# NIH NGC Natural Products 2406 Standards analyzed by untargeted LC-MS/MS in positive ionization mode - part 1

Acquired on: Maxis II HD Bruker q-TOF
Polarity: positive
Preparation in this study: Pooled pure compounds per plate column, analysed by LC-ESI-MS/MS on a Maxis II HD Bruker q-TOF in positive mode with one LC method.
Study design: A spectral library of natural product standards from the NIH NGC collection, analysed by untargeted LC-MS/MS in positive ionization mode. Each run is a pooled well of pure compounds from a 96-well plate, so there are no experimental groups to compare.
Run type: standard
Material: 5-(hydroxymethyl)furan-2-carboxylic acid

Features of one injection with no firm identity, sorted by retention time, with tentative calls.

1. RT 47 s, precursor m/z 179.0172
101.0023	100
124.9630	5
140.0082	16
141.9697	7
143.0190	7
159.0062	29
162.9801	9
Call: Best ion formula, uncertain: C4H12NaO2S2+. A better scan would help confirm this.

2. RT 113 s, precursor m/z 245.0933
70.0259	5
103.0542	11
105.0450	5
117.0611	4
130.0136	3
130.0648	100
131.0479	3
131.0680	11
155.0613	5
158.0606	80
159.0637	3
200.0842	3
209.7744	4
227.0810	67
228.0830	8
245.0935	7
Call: Ion C13H13N2O3+, likely [M+H]+ of C13H12N2O3; structure open.

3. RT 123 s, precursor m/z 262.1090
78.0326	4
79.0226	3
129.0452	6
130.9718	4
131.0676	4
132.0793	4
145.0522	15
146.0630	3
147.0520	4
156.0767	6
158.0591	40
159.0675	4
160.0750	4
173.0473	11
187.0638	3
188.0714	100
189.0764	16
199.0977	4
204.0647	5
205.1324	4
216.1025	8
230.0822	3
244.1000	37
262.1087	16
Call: Ion C14H16NO4+, likely [M+H]+ of C14H15NO4; structure open.

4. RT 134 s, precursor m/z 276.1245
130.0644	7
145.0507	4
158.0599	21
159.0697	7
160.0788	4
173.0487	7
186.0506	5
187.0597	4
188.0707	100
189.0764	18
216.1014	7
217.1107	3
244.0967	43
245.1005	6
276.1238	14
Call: Ion C15H18NO4+, likely [M+H]+ of C15H17NO4; structure open.

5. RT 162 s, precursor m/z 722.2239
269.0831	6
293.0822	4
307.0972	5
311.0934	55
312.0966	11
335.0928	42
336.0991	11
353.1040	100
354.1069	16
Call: [2M+NH4]+ of C20H16O6; probably COc1cccc2c1C(=O)c1c(O)cc3c(c1C2=O)C(=O)CC(C)(O)C3 or a near isomer. Likely class: Angucyclines. This ion alone may not settle the call.

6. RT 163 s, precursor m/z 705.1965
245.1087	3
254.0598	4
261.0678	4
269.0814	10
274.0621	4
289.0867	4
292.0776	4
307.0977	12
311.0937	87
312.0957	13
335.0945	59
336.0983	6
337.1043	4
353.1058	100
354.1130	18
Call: Best ion formula, uncertain: C40H33O12+. This ion alone may not settle the call.

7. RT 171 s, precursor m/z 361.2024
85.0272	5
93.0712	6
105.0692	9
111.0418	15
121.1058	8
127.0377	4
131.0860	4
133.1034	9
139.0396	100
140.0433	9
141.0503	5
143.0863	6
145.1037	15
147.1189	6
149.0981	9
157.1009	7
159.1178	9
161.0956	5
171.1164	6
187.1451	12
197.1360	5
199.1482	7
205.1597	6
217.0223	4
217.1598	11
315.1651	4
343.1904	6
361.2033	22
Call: Ion C21H29O5+, likely [M+H]+ of C21H28O5; structure open.
Chance of each structure for C21H28O5 [M+H]+: Cc1cc(=O)c2c(o1)OC1(C)CCC3C(C)(C)C(O)CC(=O)C3(C)C1C2: 0.34; something else: 0.66

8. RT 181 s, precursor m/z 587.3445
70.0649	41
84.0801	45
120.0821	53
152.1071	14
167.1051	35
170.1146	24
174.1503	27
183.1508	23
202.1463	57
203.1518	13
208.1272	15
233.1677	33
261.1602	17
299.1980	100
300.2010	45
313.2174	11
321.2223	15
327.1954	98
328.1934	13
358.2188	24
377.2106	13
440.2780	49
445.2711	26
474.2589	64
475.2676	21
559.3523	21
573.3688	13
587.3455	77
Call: [M+H]+ of C31H46N4O7; a weak lead is CC(C)CC1NC(=O)C(Cc2ccccc2)NC(=O)C(CCCCCC(=O)C(O)CO)NC(=O)C2CCCCN2C1=O or something close to it.
Chance of each structure for C31H46N4O7 [M+H]+: CCC(C)C1NC(=O)C(Cc2ccccc2)NC(=O)C(CCCCCC(=O)C(O)CO)NC(=O)C2CCCCN2C1=O: 0.26; CC(C)CC1NC(=O)C(Cc2ccccc2)NC(=O)C(CCCCCC(=O)C(O)CO)NC(=O)C2CCCCN2C1=O: 0.08; CCC(C)C1N=C(O)C(Cc2ccccc2)N=C(O)C(CCCCCCC(=O)C(O)CO)N=C(O)C2CCCN2C1=O (in silico): 0.03; something else: 0.63
